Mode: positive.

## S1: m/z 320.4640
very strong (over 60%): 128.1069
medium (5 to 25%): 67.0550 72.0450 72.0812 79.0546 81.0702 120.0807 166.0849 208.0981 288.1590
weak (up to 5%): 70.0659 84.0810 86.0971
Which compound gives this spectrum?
Low-mass fragments fit 81.0702 C6H9+, 79.0546 C6H7+, 72.0812 C4H10N+, 72.0450 C3H6NO+, 67.0550 C5H7+. Retention 225 s.

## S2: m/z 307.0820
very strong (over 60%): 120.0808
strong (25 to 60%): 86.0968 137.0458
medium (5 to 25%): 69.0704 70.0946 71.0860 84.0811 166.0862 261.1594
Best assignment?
Best ion formula, uncertain: C16H11N4O3+. The call may need more than this one scan. Retention 226 s.

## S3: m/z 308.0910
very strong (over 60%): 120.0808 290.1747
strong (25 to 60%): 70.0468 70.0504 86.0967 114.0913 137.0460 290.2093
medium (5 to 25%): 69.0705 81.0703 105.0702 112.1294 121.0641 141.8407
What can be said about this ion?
Low-mass fragments fit 105.0702 C8H9+, 86.0967 C5H12N+, 81.0703 C6H9+, 69.0705 C5H9+. Possible markers: 86.0967 (leucine or isoleucine immonium). Retention 226 s.

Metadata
Sample origin: Papio
Instrument: Q Exactive
Preparation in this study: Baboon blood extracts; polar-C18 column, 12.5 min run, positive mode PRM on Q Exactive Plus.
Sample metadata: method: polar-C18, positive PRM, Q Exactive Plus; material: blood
Dataset: Massive UTEP BB Pos PRM 04192019
MassIVE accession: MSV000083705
